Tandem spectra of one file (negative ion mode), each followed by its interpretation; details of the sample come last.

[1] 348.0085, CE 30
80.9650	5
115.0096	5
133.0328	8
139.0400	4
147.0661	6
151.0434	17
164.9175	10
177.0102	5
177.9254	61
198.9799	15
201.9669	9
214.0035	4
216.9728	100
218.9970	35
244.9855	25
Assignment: Reads as inorganic or metal-containing ion. This scan alone may not settle the call.

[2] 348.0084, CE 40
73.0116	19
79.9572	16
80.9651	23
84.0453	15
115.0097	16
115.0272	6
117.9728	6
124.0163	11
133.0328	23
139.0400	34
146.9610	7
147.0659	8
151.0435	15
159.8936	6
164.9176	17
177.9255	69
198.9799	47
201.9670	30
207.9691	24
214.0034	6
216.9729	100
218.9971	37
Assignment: Reads as inorganic or metal-containing ion. This scan alone may not settle the call.

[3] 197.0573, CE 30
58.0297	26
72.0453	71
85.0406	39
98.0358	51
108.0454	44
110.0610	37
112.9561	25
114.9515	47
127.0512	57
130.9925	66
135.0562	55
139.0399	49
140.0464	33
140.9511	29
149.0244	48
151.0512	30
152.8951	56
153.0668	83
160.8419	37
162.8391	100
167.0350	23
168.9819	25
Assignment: Losses from the precursor: CO2 to 153.0668, CH2O2 to 151.0512. Best ion formula, uncertain: C8H9N2O4-.

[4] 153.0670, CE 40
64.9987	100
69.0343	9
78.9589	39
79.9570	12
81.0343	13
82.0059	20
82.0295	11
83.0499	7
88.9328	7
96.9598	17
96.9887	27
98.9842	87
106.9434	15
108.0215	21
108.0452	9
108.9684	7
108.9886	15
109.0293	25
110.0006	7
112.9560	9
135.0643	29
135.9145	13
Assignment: Best ion formula, uncertain: C7H9N2O2-. This scan alone may not settle the call. Some main peaks are unassigned, so the spectrum may be mixed.

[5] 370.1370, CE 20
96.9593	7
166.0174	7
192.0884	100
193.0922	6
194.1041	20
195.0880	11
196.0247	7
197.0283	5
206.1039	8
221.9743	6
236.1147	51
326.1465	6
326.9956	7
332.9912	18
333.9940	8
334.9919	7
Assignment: Losses from the precursor: C6H8O6 to 194.1041. Tentative formulas, best first: C14H28NO6S2- (72% of fragment height). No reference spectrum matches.

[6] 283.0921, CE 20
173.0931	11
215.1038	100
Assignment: Tentative formulas, best first: C12H15N2O6- (100% of fragment height). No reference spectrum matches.

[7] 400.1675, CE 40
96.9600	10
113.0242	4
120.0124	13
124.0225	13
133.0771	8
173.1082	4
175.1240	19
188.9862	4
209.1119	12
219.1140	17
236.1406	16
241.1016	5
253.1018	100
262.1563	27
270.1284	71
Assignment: Best ion formula, uncertain: C24H22N3O3-.

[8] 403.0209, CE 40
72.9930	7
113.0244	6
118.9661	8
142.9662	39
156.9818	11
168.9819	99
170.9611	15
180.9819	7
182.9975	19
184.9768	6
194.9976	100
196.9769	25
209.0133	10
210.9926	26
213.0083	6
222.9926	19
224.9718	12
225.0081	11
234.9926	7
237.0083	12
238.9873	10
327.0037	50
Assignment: Low-mass fragments fit 113.0244 C5H5O3-, 72.9930 C2HO3-. No confident formula. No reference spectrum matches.

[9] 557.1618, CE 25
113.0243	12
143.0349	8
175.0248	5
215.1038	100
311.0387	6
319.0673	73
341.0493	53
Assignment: Low-mass fragments fit 113.0243 C5H5O3-. Tentative formulas, best first: C23H29N2O14- (100% of fragment height). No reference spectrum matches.

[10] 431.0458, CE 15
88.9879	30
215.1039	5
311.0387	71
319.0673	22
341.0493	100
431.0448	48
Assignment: Tentative formulas, best first: C10H16N4O13P- (100% of fragment height). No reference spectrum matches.

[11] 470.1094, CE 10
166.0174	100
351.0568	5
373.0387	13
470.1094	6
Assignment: Tentative formulas, best first: C24H24NO5S2- (100% of fragment height). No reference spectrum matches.

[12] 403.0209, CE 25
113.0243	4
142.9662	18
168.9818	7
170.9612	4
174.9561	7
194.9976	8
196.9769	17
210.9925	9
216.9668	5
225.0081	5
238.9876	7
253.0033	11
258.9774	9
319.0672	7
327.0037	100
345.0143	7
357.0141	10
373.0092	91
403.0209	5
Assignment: Losses from the precursor: CH2O to 373.0092. Tentative formulas, best first: C11H17O12P2- (96% of fragment height); C14H12ClN2O10- (96% of fragment height). Assuming C11H17O12P2-: peaks explained: 373.0092 C10H15O11P2-, 327.0037 C9H13O9P2-. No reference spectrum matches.

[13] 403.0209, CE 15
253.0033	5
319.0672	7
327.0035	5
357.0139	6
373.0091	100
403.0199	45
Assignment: Losses from the precursor: CH2O to 373.0091. Tentative formulas, best first: C14H12ClN2O10- (88% of fragment height); C13H17Cl2O10- (97% of fragment height). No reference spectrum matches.

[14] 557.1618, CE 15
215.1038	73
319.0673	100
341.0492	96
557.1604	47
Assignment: Tentative formulas, best first: C23H29N2O14- (100% of fragment height). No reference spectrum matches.

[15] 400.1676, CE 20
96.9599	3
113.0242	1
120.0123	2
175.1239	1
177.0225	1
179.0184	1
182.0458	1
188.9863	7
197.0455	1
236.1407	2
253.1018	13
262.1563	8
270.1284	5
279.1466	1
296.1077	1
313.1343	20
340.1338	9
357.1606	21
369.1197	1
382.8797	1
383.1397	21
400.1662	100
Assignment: Losses from the precursor: NH3 to 383.1397, HNCO to 357.1606. Low-mass fragments fit 113.0242 C5H5O3-. No confident formula. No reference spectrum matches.

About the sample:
Study organism: Homo sapiens
Study: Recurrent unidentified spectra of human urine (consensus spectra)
